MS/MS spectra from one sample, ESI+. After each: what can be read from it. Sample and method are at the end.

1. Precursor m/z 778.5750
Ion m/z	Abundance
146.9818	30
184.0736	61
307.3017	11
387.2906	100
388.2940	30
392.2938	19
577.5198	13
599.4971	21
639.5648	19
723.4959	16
Tentative composition C45H81NO7P+. RT 9.7 min.
Peak formulas, by exact mass: m/z 577.5198 C37H69O4+; m/z 387.2906 C25H39O3+; m/z 184.0736 C5H15NO4P+

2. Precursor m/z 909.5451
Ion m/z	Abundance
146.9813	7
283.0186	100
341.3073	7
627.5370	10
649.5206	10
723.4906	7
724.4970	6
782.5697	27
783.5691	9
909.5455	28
Likely formula C47H83O13P ([M+Na]+, ion C47H83NaO13P+). Likely class: Glycerophospholipids. RT 8.3 min.
Peak formulas, by exact mass: m/z 909.5455 C47H83NaO13P+ precursor; m/z 649.5206 C43H69O4+; m/z 627.5370 C41H71O4+; m/z 283.0186 C6H13NaO9P+; m/z 146.9813 C2H5NaO4P+

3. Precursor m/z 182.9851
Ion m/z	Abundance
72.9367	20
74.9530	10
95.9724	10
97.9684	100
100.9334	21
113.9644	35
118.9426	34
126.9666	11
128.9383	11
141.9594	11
Reads as inorganic or metal-containing ion. RT 1.0 min.

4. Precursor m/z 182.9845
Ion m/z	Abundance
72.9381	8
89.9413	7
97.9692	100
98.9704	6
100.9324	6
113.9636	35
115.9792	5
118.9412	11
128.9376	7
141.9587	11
Reads as inorganic or metal-containing ion. RT 0.5 min.

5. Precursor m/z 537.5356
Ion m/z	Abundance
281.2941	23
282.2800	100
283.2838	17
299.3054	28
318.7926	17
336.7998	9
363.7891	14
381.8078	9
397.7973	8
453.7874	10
Tentatively N-[2-(hexadecanoylamino)ethyl]hexadecanamide, CCCCCCCCCCCCCCCC(=O)NCCNC(=O)CCCCCCCCCCCCCCC or a related isomer (C34H68N2O2, [M+H]+). Likely class: Fatty Acyls. RT 11.2 min.
Ranked candidates for C34H68N2O2 [M+H]+: N-[2-(hexadecanoylamino)ethyl]hexadecanamide, CCCCCCCCCCCCCCCC(=O)NCCNC(=O)CCCCCCCCCCCCCCC (64%); not listed (36%)
Peak formulas, by exact mass: m/z 299.3054 C18H39N2O+; m/z 282.2800 C18H36NO+; m/z 281.2941 C18H37N2+

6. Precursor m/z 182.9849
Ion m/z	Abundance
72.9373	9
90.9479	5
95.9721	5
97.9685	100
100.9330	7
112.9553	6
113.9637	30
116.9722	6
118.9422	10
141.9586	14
Reads as inorganic or metal-containing ion. RT 1.3 min.

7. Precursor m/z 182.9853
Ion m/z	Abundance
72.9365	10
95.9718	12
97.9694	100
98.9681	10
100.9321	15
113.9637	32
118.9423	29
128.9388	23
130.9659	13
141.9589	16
Reads as inorganic or metal-containing ion. RT 0.6 min.

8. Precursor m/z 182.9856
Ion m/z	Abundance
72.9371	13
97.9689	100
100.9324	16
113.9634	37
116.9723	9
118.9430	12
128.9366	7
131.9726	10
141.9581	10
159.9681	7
Reads as inorganic or metal-containing ion. RT 1.1 min.

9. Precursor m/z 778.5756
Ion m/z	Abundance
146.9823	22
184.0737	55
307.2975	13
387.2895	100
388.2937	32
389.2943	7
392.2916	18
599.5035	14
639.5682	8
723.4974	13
Tentative composition C45H81NO7P+. RT 9.7 min.
Peak formulas, by exact mass: m/z 599.5035 C39H67O4+; m/z 392.2916 C20H43NO4P+; m/z 387.2895 C25H39O3+; m/z 184.0737 C5H15NO4P+

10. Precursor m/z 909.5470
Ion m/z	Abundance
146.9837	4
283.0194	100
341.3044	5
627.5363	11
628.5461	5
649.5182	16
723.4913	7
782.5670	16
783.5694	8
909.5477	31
Likely formula C47H83O13P ([M+Na]+, ion C47H83NaO13P+). Likely class: Glycerophospholipids. RT 8.6 min.
Peak formulas, by exact mass: m/z 909.5477 C47H83NaO13P+ precursor; m/z 627.5363 C41H71O4+; m/z 341.3044 C21H41O3+; m/z 283.0194 C6H13NaO9P+; m/z 146.9837 C4H4O4P+

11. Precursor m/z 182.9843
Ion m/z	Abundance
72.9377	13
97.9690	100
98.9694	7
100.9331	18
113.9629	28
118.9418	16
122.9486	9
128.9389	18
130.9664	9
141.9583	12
Reads as inorganic or metal-containing ion. RT 0.5 min.

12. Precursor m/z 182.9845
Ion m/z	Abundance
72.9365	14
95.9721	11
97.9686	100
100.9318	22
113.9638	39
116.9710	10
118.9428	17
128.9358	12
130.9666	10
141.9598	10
Reads as inorganic or metal-containing ion. RT 0.9 min.

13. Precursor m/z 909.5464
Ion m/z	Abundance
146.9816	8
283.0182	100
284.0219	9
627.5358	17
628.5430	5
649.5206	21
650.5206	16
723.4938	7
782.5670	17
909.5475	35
Likely formula C47H83O13P ([M+Na]+, ion C47H83NaO13P+). Likely class: Glycerophospholipids. RT 8.7 min.
Peak formulas, by exact mass: m/z 909.5475 C47H83NaO13P+ precursor; m/z 649.5206 C43H69O4+; m/z 627.5358 C41H71O4+; m/z 283.0182 C6H13NaO9P+; m/z 146.9816 C2H5NaO4P+

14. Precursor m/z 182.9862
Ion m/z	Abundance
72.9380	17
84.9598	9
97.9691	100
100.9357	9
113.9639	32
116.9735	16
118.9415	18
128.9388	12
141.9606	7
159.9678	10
Reads as inorganic or metal-containing ion. RT 1.2 min.

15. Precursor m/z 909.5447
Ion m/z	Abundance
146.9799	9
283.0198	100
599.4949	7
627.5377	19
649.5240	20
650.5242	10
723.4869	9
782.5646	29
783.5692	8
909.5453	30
Likely formula C47H83O13P ([M+Na]+, ion C47H83NaO13P+). RT 8.3 min.
Peak formulas, by exact mass: m/z 909.5453 C47H83NaO13P+ precursor; m/z 649.5240 C36H73O9+; m/z 627.5377 C41H71O4+; m/z 283.0198 C6H13NaO9P+

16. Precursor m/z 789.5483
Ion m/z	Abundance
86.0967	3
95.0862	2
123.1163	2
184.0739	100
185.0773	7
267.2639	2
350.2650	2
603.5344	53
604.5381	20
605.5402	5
Likely the lipid PS 36:2 (C42H78NO10P, [M+H]+). What was isolated is the M+1 isotope of that ion. RT 7.8 min.

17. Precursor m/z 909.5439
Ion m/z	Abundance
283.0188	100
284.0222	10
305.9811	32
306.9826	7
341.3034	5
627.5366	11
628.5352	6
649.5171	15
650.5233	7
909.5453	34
Tentatively the lipid PI 38:4 (C47H83O13P, [M+Na]+). RT 9.7 min.
Peak formulas, by exact mass: m/z 909.5453 C47H83NaO13P+ precursor; m/z 627.5366 C41H71O4+; m/z 283.0188 C6H13NaO9P+

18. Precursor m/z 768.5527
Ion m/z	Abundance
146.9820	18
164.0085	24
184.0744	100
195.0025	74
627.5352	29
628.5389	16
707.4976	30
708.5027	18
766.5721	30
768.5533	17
Tentative composition C43H79NO8P+. RT 10.6 min.

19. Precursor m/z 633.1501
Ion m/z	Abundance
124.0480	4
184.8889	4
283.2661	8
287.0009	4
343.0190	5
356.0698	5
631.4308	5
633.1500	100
Reads as siloxane background ion. A better scan would help confirm this. RT 9.6 min.

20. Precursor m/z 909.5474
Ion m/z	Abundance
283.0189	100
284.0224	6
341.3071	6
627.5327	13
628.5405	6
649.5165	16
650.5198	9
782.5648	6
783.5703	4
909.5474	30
Likely formula C47H83O13P ([M+Na]+, ion C47H83NaO13P+). Likely class: Glycerophospholipids. RT 8.9 min.
Peak formulas, by exact mass: m/z 909.5474 C47H83NaO13P+ precursor; m/z 283.0189 C6H13NaO9P+

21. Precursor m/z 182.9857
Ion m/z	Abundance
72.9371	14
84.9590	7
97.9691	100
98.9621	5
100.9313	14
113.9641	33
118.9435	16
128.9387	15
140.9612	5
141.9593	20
Reads as inorganic or metal-containing ion. RT 1.0 min.

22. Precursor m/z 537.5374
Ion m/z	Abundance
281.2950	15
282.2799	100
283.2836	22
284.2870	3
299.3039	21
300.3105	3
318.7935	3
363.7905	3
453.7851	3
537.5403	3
Likely formula C34H68N2O2 ([M+H]+, ion C34H69N2O2+). A better scan would help confirm this. RT 11.2 min.
Ranked candidates for C34H68N2O2 [M+H]+: N-[2-(hexadecanoylamino)ethyl]hexadecanamide, CCCCCCCCCCCCCCCC(=O)NCCNC(=O)CCCCCCCCCCCCCCC (29%); 2-hexyl-N-[2-(2-hexyldecanoylamino)ethyl]decanamide, CCCCCCCCC(CCCCCC)C(=O)NCCNC(=O)C(CCCCCC)CCCCCCCC (3%); not listed (68%)
Peak formulas, by exact mass: m/z 537.5403 C34H69N2O2+ precursor; m/z 282.2799 C18H36NO+; m/z 281.2950 C18H37N2+

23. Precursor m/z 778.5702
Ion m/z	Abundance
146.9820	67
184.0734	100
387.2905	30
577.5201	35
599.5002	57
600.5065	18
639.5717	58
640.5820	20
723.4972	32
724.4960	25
No formula scored well. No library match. RT 9.5 min.

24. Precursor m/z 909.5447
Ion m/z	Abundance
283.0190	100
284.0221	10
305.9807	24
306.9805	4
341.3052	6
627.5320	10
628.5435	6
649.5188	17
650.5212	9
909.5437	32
Tentatively the lipid PI 38:4 (C47H83O13P, [M+Na]+). RT 10.2 min.
Peak formulas, by exact mass: m/z 909.5437 C47H83NaO13P+ precursor; m/z 627.5320 C39H72NaO4+; m/z 341.3052 C21H41O3+; m/z 283.0190 C6H13NaO9P+

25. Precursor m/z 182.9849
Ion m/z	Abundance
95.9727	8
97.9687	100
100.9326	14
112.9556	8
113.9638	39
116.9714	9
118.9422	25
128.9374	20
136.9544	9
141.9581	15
Reads as inorganic or metal-containing ion. RT 1.0 min.

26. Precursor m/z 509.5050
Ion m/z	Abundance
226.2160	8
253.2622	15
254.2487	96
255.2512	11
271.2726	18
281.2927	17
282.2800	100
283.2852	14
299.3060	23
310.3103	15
Tentatively N-[2-(tetradecanoylamino)ethyl]hexadecanamide, CCCCCCCCCCCCCCCC(=O)NCCNC(=O)CCCCCCCCCCCCC or a related isomer (C32H64N2O2, [M+H]+). Likely class: Fatty Acyls. RT 11.2 min.
Ranked candidates for C32H64N2O2 [M+H]+: N-[2-(tetradecanoylamino)ethyl]hexadecanamide, CCCCCCCCCCCCCCCC(=O)NCCNC(=O)CCCCCCCCCCCCC (50%); not listed (50%)
Peak formulas, by exact mass: m/z 310.3103 C20H40NO+; m/z 299.3060 C18H39N2O+; m/z 282.2800 C18H36NO+; m/z 254.2487 C16H32NO+; m/z 226.2160 C14H28NO+

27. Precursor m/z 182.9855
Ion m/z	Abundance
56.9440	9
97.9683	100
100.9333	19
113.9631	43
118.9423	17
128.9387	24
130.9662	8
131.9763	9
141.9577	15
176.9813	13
Reads as inorganic or metal-containing ion. RT 1.1 min.

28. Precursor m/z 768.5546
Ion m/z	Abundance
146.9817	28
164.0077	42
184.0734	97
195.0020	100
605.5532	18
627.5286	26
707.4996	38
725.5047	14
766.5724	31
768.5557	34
Tentative composition C43H79NO8P+. RT 10.6 min.

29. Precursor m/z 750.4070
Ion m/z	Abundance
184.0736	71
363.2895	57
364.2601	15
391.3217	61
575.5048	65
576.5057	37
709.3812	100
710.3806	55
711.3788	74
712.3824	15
No formula scored well. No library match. RT 10.1 min.

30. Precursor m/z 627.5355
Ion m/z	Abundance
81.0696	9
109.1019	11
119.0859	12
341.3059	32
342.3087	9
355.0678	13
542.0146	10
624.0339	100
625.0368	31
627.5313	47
No formula scored well. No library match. RT 9.7 min.

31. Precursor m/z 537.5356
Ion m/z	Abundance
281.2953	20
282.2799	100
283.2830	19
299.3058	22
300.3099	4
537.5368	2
Tentatively N-[2-(hexadecanoylamino)ethyl]hexadecanamide, CCCCCCCCCCCCCCCC(=O)NCCNC(=O)CCCCCCCCCCCCCCC or a related isomer (C34H68N2O2, [M+H]+). Likely class: Fatty Acyls. RT 11.2 min.
Ranked candidates for C34H68N2O2 [M+H]+: N-[2-(hexadecanoylamino)ethyl]hexadecanamide, CCCCCCCCCCCCCCCC(=O)NCCNC(=O)CCCCCCCCCCCCCCC (68%); not listed (32%)
Peak formulas, by exact mass: m/z 537.5368 C34H69N2O2+ precursor; m/z 299.3058 C18H39N2O+; m/z 282.2799 C18H36NO+; m/z 281.2953 C18H37N2+

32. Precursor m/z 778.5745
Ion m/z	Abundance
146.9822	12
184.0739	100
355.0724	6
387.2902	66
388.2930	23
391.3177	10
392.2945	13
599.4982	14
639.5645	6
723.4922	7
Tentative composition C45H81NO7P+. RT 10.0 min.
Peak formulas, by exact mass: m/z 392.2945 C27H38NO+; m/z 387.2902 C25H39O3+; m/z 184.0739 C5H15NO4P+

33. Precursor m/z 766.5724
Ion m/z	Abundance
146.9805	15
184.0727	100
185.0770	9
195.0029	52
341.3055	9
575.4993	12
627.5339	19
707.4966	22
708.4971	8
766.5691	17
The ion is C44H81NO7P+. Likely class: Glycerophospholipids. A better scan would help confirm this. RT 10.3 min.
Peak formulas, by exact mass: m/z 766.5691 C44H81NO7P+ precursor; m/z 627.5339 C41H71O4+; m/z 341.3055 C21H41O3+; m/z 184.0727 C5H15NO4P+

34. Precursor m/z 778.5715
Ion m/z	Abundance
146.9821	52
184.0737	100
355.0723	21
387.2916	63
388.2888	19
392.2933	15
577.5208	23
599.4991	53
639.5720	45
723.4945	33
Tentative composition C45H81NO7P+. A better scan would help confirm this. RT 9.6 min.
Peak formulas, by exact mass: m/z 639.5720 C43H75O3+; m/z 577.5208 C37H69O4+; m/z 392.2933 C20H43NO4P+; m/z 387.2916 C28H37N+•; m/z 184.0737 C5H15NO4P+

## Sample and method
MS platform: maXis
Sample metadata: a blank or control run
Study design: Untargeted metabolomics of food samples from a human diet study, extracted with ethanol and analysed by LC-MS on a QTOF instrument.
Method: C18 RP-UPLC, Bruker maXis Impact QTOF
Extract: ethanol
Material: food
Dataset: ONR - Human Diet - QTOF
Keywords: food
